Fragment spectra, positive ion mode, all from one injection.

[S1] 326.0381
{"peakList": [[86.0961,14],[110.0718,23,"C5H8N3+"],[120.0807,35],[136.0751,13,"C8H10NO+"],[166.0863,24,"C9H12NO2+"],[232.0274,20,"C9H6N5OS+ (loss of C2H6O2S)"],[233.0367,99],[234.0374,12],[246.0436,69,"C10H8N5OS+ (loss of CH4O2S)"],[247.0458,12],[252.0011,14,"C8H6N5OS2+ (loss of C3H6O2)"],[260.0239,30,"C10H6N5O2S+ (loss of CH6OS)"],[261.0316,60,"C10H7N5O2S+•"],[262.0378,12],[264.0003,31,"C9H6N5OS2+ (*c1sc2nc3nc(N)[nH]c(=O)c3nc2c1SC)"],[265.0076,20,"C9H7N5OS2+•"],[279.0226,19,"C10H9N5OS2+•"],[279.9953,100,"C9H6N5O2S2+ (loss of C2H6O)"],[281.0004,21],[295.0184,52,"C10H9N5O2S2+•"],[308.0273,51,"C11H10N5O2S2+ (loss of H2O)"],[326.0371,39,"C11H12N5O3S2+ precursor"]]}
ID: Likely Urothion, CSc1c(C(O)CO)sc2nc3nc(N)[nH]c(=O)c3nc12 (C11H11N5O3S2, [M+H]+). tR 92 s.
Ranked candidates for C11H11N5O3S2 [M+H]+: 0.76 Urothion, CSc1c(C(O)CO)sc2nc3nc(N)[nH]c(=O)c3nc12; 0.24 none of these

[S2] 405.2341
{"peakList": [[72.0827,5],[86.0972,14,"C5H12N+"],[102.0534,10],[110.0713,7,"C5H8N3+"],[115.0874,7],[128.1075,5,"C7H14NO+"],[132.0803,7,"C9H10N+"],[132.1010,12,"C6H14NO2+"],[136.0721,5,"C3H10N3O3+"],[143.0798,5],[143.1195,5],[159.0916,12,"C10H11N2+"],[173.0905,6],[173.1277,100,"C8H17N2O2+"],[174.1320,10],[187.0857,5,"C11H11N2O+"],[187.1069,7,"C8H15N2O3+"],[197.1289,7,"C10H17N2O2+"],[201.0848,8],[201.1227,23,"C9H17N2O3+"],[205.1180,7,"C8H17N2O4+"],[243.1318,10]]}
ID: C17H33N4O7+; most likely C17H32N4O7 as [M+H]+. No structure assigned. tR 94 s.

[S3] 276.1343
{"peakList": [[84.0795,2],[86.0964,3],[110.0712,4],[118.0641,9,"C8H8N+"],[120.0789,4],[130.0660,9],[132.0804,13,"C9H10N+"],[136.0760,2],[142.0644,4,"C10H8N+"],[144.0802,17,"C10H10N+"],[146.0595,52,"C9H8NO+"],[147.0624,6],[158.0897,2],[159.0909,18,"C10H11N2+"],[170.0589,10,"C11H8NO+"],[188.0699,100,"C11H10NO2+ (loss of C3H8N2O)"],[189.0729,12],[205.0962,8,"C11H13N2O2+ (loss of C3H5NO)"]]}
ID: [M+H]+ of C14H17N3O3; probably Alanyl-tryptophan, CC(N)C(=O)NC(Cc1c[nH]c2ccccc12)C(=O)O or a near isomer. Likely class: Carboxylic acids and derivatives. tR 101 s.
Ranked candidates for C14H17N3O3 [M+H]+: 0.71 Alanyl-tryptophan, CC(N)C(=O)NC(Cc1c[nH]c2ccccc12)C(=O)O; 0.29 none of these

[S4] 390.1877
{"peakList": [[84.0446,43,"C4H6NO+"],[86.0973,40],[102.0555,76,"C4H8NO2+"],[129.0666,31],[132.1017,100,"C6H14NO2+"],[136.0759,14,"C8H10NO+"],[141.0657,18,"C6H9N2O2+"],[143.1166,28,"C7H15N2O+"],[159.0761,23,"C6H11N2O3+"],[167.0813,54,"C8H11N2O2+"],[168.0655,14,"C8H10NO3+"],[173.0906,14],[186.0761,16,"C8H12NO4+"],[189.1214,21],[195.0759,33,"C9H11N2O3+"],[197.1283,50,"C10H17N2O2+"],[213.0865,26,"C9H13N2O4+"],[230.1376,18,"C11H20NO4+"],[231.0968,60,"C9H15N2O5+"],[241.0813,15,"C10H13N2O5+"],[243.1325,50,"C11H19N2O4+"],[259.0951,15,"C15H15O4+"]]}
ID: Tentatively Glu-Glu-Ile, CCC(C)C(NC(=O)C(CCC(=O)O)NC(=O)C(N)CCC(=O)O)C(=O)O or a related isomer (C16H27N3O8, [M+H]+). tR 76 s.
Ranked candidates for C16H27N3O8 [M+H]+: 0.30 Glu-Glu-Leu, CC(C)CC(NC(=O)C(CCC(=O)O)NC(=O)C(N)CCC(=O)O)C(=O)O; 0.08 Glu-Glu-Ile, CCC(C)C(NC(=O)C(CCC(=O)O)NC(=O)C(N)CCC(=O)O)C(=O)O; 0.62 none of these

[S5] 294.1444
{"peakList": [[70.0669,3],[84.0822,6],[86.0971,3],[101.0716,3],[103.0552,2],[120.0805,100],[121.0832,8],[129.0663,3],[129.1014,4],[130.0862,3],[131.0501,3],[136.0758,3],[147.1126,3],[149.0594,3],[166.0867,51,"C9H12NO2+"],[167.0868,5],[175.1208,3],[177.1022,12,"C10H13N2O+"],[223.1060,7],[226.1256,2]]}
ID: [M+H]+ of C14H19N3O4; probably Ala-Gly-Phe, CC(N)C(=O)NCC(=O)NC(Cc1ccccc1)C(=O)O or a near isomer. tR 84 s.
Ranked candidates for C14H19N3O4 [M+H]+: 0.74 Ala-Gly-Phe, CC(N)C(=O)NCC(=O)NC(Cc1ccccc1)C(=O)O; 0.26 none of these

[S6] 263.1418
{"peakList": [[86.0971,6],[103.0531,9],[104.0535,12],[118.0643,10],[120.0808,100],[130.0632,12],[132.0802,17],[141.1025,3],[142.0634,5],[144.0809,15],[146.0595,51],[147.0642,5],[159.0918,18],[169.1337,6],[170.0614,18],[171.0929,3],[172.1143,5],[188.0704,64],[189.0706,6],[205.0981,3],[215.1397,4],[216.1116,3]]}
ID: By mass alone: 169.1337 C9H17N2O+. Formula: undetermined. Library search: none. tR 97 s.

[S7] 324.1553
{"peakList": [[86.0975,2],[103.0546,2],[113.0707,4,"C5H9N2O+"],[120.0806,100],[121.0832,9],[131.0510,2],[131.0809,16,"C5H11N2O2+"],[144.0796,4],[149.0590,6,"C9H9O2+"],[159.0757,4,"C6H11N2O3+"],[162.0917,3],[166.0862,78,"C9H12NO2+"],[167.0885,7],[172.0754,6,"C11H10NO+"],[189.1015,4,"C11H13N2O+"],[207.1120,11,"C11H15N2O2+"],[208.1128,2],[217.0960,4],[235.1066,4],[253.1172,14,"C12H17N2O4+ (loss of C3H5NO)"]]}
ID: [M+H]+ of C15H21N3O5; probably Ala-Ser-Phe, CC(N)C(=O)NC(CO)C(=O)NC(Cc1ccccc1)C(=O)O or a near isomer. tR 78 s.
Ranked candidates for C15H21N3O5 [M+H]+: 0.77 Ala-Ser-Phe, CC(N)C(=O)NC(CO)C(=O)NC(Cc1ccccc1)C(=O)O; 0.23 none of these

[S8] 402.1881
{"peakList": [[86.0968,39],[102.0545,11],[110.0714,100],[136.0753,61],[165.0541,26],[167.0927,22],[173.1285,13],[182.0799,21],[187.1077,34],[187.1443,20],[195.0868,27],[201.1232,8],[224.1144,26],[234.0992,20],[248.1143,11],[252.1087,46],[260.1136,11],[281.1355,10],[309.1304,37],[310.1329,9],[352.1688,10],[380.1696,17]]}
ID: By mass alone: 136.0753 C8H10NO+, 102.0545 C4H8NO2+, 86.0968 C5H12N+. Often a marker: 136.0753 (tyrosine immonium), 86.0968 (leucine or isoleucine immonium); isomers are possible. Formula: undetermined. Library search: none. tR 96 s.

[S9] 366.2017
{"peakList": [[72.0823,5],[84.0455,3],[102.0561,5],[110.0698,3],[120.0806,100],[121.0827,9],[129.1008,3],[130.0869,3],[136.0737,25],[140.0687,2],[147.1107,3],[155.0785,4],[166.0841,9],[167.0846,3],[173.0903,5],[219.1491,12,"C13H19N2O+"],[223.1061,2],[237.1206,3],[244.1648,7,"C11H22N3O3+"],[249.1235,3],[267.1338,5,"C13H19N2O4+ (loss of C5H9NO)"]]}
ID: C18H28N3O5+; most likely C18H27N3O5 as [M+H]+. No structure assigned. This scan alone may not settle the call. tR 107 s.

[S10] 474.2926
{"peakList": [[74.0613,21],[86.0983,42],[129.1019,38],[130.0863,39,"C6H12NO2+"],[147.0755,21,"C5H11N2O3+"],[147.1124,70,"C6H15N2O2+"],[155.1190,22],[173.1286,56,"C8H17N2O2+"],[183.1137,54],[187.1430,44,"C9H19N2O2+"],[189.0864,58,"C7H13N2O4+"],[197.0922,52,"C9H13N2O3+"],[200.1396,46,"C9H18N3O2+"],[201.1227,28,"C9H17N2O3+"],[215.1033,80],[217.0807,24,"C8H13N2O5+"],[228.1330,23,"C10H18N3O3+"],[260.1972,51,"C12H26N3O3+"],[270.1436,36,"C12H20N3O4+"],[282.1847,32,"C19H24NO+"],[361.2449,23],[474.2921,100,"C21H40N5O7+ precursor"]]}
ID: C21H40N5O7+; most likely C21H39N5O7 as [M+H]+. No structure assigned. tR 92 s.
Ranked candidates for C21H39N5O7 [M+H]+: 0.13 CC(=O)NC(C)C(=O)NC(C(=O)NC(CC(C)C)C(=O)NC(CCCCN)C(=O)O)C(C)O (in silico); 0.87 none of these

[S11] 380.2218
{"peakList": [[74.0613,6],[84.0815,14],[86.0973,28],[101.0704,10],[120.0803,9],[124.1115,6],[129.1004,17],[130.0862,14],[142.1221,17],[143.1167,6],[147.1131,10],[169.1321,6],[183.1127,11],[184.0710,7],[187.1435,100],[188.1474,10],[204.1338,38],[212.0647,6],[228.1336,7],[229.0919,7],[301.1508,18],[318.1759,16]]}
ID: By mass alone: 130.0862 C6H12NO2+, 124.1115 C8H14N+, 101.0704 C4H9N2O+. Formula: undetermined. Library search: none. tR 80 s.

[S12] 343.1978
{"peakList": [[70.0669,44],[86.0965,15,"C5H12N+"],[110.0699,12],[120.0808,38],[125.0700,27,"C6H9N2O+"],[129.1016,18],[130.0860,16,"C6H12NO2+"],[136.0739,21,"C6H8N4+•"],[147.1109,16],[150.0557,13],[155.0816,65,"C7H11N2O2+"],[167.0820,14,"C8H11N2O2+"],[183.0757,17,"C8H11N2O3+"],[193.1334,12,"C11H17N2O+"],[220.1447,13,"C12H18N3O+"],[221.1280,17,"C12H17N2O2+"],[229.1541,80,"C11H21N2O3+"],[239.1387,14,"C12H19N2O3+"],[267.1328,49,"C13H19N2O4+ (loss of C2H8N2O)"],[268.1339,12],[309.1434,100],[310.1484,15]]}
ID: C15H27N4O5+; most likely C15H26N4O5 as [M+H]+. No structure assigned. tR 86 s.

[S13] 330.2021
{"peakList": [[70.0666,28],[72.0813,15,"C4H10N+"],[84.0817,24],[86.0967,14,"C5H12N+"],[102.0561,13],[110.0707,19,"C5H8N3+"],[120.0800,77],[127.0838,11],[129.1030,24],[130.0858,14,"C6H12NO2+"],[147.1134,13,"C6H15N2O2+"],[152.0709,12,"C8H10NO2+"],[153.1037,9],[156.0753,15],[171.1131,14,"C8H15N2O2+"],[187.1063,14,"C8H15N2O3+"],[198.0790,9],[199.1076,18,"C9H15N2O3+"],[209.0922,11],[226.1169,16],[229.1532,100,"C11H21N2O3+"],[230.1540,10]]}
ID: C15H28N3O5+; most likely C15H27N3O5 as [M+H]+. No structure assigned. tR 79 s.
Ranked candidates for C15H27N3O5 [M+H]+: 0.30 Thr-Pro-Ile, CCC(C)C(NC(=O)C1CCCN1C(=O)C(N)C(C)O)C(=O)O; 0.06 Thr-Pro-Leu, CC(C)CC(NC(=O)C1CCCN1C(=O)C(N)C(C)O)C(=O)O; 0.64 none of these

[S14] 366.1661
{"peakList": [[84.0453,25],[102.0551,100,"C4H8NO2+"],[110.0720,13],[120.0805,87],[121.0843,9],[127.0860,7,"C6H11N2O+"],[128.0709,14,"C6H10NO2+"],[129.0672,7],[129.1029,13],[136.0748,25,"C8H10NO+"],[138.0535,9],[155.0810,28,"C7H11N2O2+"],[156.0660,7,"C7H10NO3+"],[166.0851,53,"C9H12NO2+"],[167.0867,6],[173.0910,81,"C7H13N2O3+"],[174.0928,12],[201.0838,9],[231.1114,32,"C13H15N2O2+"],[244.1647,9],[252.0962,16,"C11H14N3O4+"],[277.1159,17]]}
ID: Tentatively Glu-Ala-Phe, CC(NC(=O)C(N)CCC(=O)O)C(=O)NC(Cc1ccccc1)C(=O)O or a related isomer (C17H23N3O6, [M+H]+). tR 110 s.
Ranked candidates for C17H23N3O6 [M+H]+: 0.19 Glu-Ala-Phe, CC(NC(=O)C(N)CCC(=O)O)C(=O)NC(Cc1ccccc1)C(=O)O; 0.09 Ala-Glu-Phe, CC(N)C(=O)NC(CCC(=O)O)C(=O)NC(Cc1ccccc1)C(=O)O; 0.72 none of these

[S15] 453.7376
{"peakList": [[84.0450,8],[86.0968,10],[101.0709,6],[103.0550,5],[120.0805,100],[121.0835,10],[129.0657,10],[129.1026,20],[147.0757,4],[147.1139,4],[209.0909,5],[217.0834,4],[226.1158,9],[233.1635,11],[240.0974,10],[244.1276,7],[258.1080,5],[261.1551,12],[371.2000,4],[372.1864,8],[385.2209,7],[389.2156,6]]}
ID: By mass alone: 129.0657 C5H9N2O2+, 101.0709 C4H9N2O+, 86.0968 C5H12N+. Formula: undetermined. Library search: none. tR 101 s.

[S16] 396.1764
{"peakList": [[74.0611,13],[84.0443,14,"C4H6NO+"],[101.0708,16,"C4H9N2O+"],[102.0544,24,"C4H8NO2+"],[110.0709,12,"C5H8N3+"],[120.0799,58],[129.1031,11],[140.0713,62],[141.0647,9,"C6H9N2O2+"],[147.1132,9,"C6H15N2O2+"],[149.0582,9],[158.0820,12],[159.0748,18],[166.0866,52,"C9H12NO2+"],[167.0835,19],[168.0638,15],[185.0903,20],[203.1017,100,"C8H15N2O4+"],[206.1167,41,"C12H16NO2+"],[231.1042,17,"C17H13N+•"],[277.1166,32,"C14H17N2O4+"],[394.2327,13]]}
ID: Tentatively Thr-Glu-Phe, CC(O)C(N)C(=O)NC(CCC(=O)O)C(=O)NC(Cc1ccccc1)C(=O)O or a related isomer (C18H25N3O7, [M+H]+). tR 115 s.
Ranked candidates for C18H25N3O7 [M+H]+: 0.61 Thr-Glu-Phe, CC(O)C(N)C(=O)NC(CCC(=O)O)C(=O)NC(Cc1ccccc1)C(=O)O; 0.07 Glu-Thr-Phe, CC(O)C(NC(=O)C(N)CCC(=O)O)C(=O)NC(Cc1ccccc1)C(=O)O; 0.32 none of these

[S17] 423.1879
{"peakList": [[84.0455,8],[101.0714,6,"C4H9N2O+"],[120.0807,100],[121.0837,12],[129.0665,11,"C5H9N2O2+"],[136.0758,8,"C8H10NO+"],[166.0860,28,"C9H12NO2+"],[167.0825,19],[175.1192,6,"C6H15N4O2+"],[191.1189,8],[195.0748,14],[212.1031,34,"C9H14N3O3+"],[213.0863,11,"C9H13N2O4+"],[230.1130,9,"C9H16N3O4+"],[231.1118,7,"C13H15N2O2+"],[240.0972,8,"C10H14N3O4+"],[255.1446,15,"C11H19N4O3+"],[258.1100,7],[272.1729,7],[277.1190,10,"C14H17N2O4+"],[343.2101,15],[405.1764,14,"C19H25N4O6+ (loss of H2O)"]]}
ID: C19H27N4O7+; most likely C19H26N4O7 as [M+H]+. No structure assigned. tR 94 s.
Ranked candidates for C19H26N4O7 [M+H]+: 0.15 Glu-Gln-Phe, NC(=O)CCC(NC(=O)C(N)CCC(=O)O)C(=O)NC(Cc1ccccc1)C(=O)O; 0.09 Gln-Glu-Phe, NC(=O)CCC(N)C(=O)NC(CCC(=O)O)C(=O)NC(Cc1ccccc1)C(=O)O; 0.76 none of these

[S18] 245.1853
{"peakList": [[69.0706,3],[84.0815,5,"C5H10N+"],[85.0291,84,"C4H5O2+"],[86.0329,6],[86.0970,100,"C5H12N+"],[88.0221,5],[91.0561,5],[102.0900,3],[103.0545,4,"C8H7+"],[110.0714,21],[120.0807,17],[122.0703,18],[129.1006,3],[132.0999,4],[134.0732,4],[136.0762,12],[144.1022,11,"C7H14NO2+"],[150.0673,3],[167.0903,19],[178.0602,15],[187.0970,7],[195.0866,6]]}
ID: C12H25N2O3+; most likely C12H24N2O3 as [M+H]+. No structure assigned. This scan alone may not settle the call. tR 108 s.

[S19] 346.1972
{"peakList": [[70.0660,7],[72.0822,41],[84.0448,17,"C4H6NO+"],[84.0824,8],[86.0972,31,"C5H12N+"],[102.0560,44],[118.0865,34,"C5H12NO2+"],[120.0775,9],[129.1016,14],[130.0873,8],[136.0741,7],[138.0901,7,"C8H12NO+"],[145.0632,6],[147.1091,13],[173.0580,9],[183.1128,89,"C9H15N2O2+"],[184.1115,13,"C13H14N+"],[201.1234,59,"C9H17N2O3+"],[211.1062,12],[218.1510,8],[229.1179,100,"C10H17N2O4+"],[230.1189,10]]}
ID: Tentatively Glu-Val-Val, CC(C)C(NC(=O)C(NC(=O)C(N)CCC(=O)O)C(C)C)C(=O)O or a related isomer (C15H27N3O6, [M+H]+). tR 91 s.
Ranked candidates for C15H27N3O6 [M+H]+: 0.37 Glu-Val-Val, CC(C)C(NC(=O)C(NC(=O)C(N)CCC(=O)O)C(C)C)C(=O)O; 0.63 none of these

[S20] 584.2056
{"peakList": [[118.0320,5,"C4H8NOS+"],[147.0584,35,"C5H11N2OS+"],[149.0735,15,"C5H13N2OS+"],[177.0319,12,"C5H9N2O3S+"],[181.0477,6],[199.0704,6,"C8H11N2O4+"],[231.0432,27],[254.0628,7],[288.0672,5],[293.0976,5],[296.0721,5],[325.0995,100],[326.1025,11],[327.0980,8,"C18H19N2S2+"],[379.1110,11],[436.1307,9],[437.1535,13],[454.1422,25,"C15H28N5O7S2+"],[455.1450,5],[509.1746,5],[566.1935,13,"C21H36N5O9S2+ (loss of H2O)"],[584.2047,5,"C21H38N5O10S2+ precursor"]]}
ID: Best ion formula, uncertain: C21H38N5O10S2+. tR 102 s.

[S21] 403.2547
{"peakList": [[70.0658,16,"C4H8N+"],[72.0828,16],[86.0978,28],[102.0545,14,"C4H8NO2+"],[110.0706,17,"C5H8N3+"],[132.1011,16,"C6H14NO2+"],[136.0766,10],[145.0935,7],[155.0824,10],[157.0985,9],[159.1107,23],[167.0817,9,"C8H11N2O2+"],[169.1336,8,"C9H17N2O+"],[173.0916,39,"C7H13N2O3+"],[174.0948,7],[185.1647,43,"C10H21N2O+"],[191.1017,30,"C7H15N2O4+"],[201.0848,15],[213.1576,12],[215.1395,100,"C10H19N2O3+"],[216.1434,12],[302.1681,9]]}
ID: C18H35N4O6+; most likely C18H34N4O6 as [M+H]+. No structure assigned. Likely class: Polypeptides. This scan alone may not settle the call. tR 87 s.

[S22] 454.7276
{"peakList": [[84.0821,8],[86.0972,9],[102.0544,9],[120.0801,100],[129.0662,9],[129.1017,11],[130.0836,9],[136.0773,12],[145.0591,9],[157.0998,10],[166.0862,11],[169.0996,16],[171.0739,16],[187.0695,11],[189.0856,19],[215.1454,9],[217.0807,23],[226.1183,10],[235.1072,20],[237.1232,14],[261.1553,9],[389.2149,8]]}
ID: By mass alone: 102.0544 C4H8NO2+. Formula: undetermined. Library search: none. tR 105 s.

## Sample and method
Species: Mus musculus
MS platform: impact
Preparation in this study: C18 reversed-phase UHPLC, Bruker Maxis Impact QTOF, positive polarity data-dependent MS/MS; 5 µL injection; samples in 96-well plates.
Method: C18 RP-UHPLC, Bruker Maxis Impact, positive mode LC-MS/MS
Keywords: GNPS, Metabolomics, mus musculus
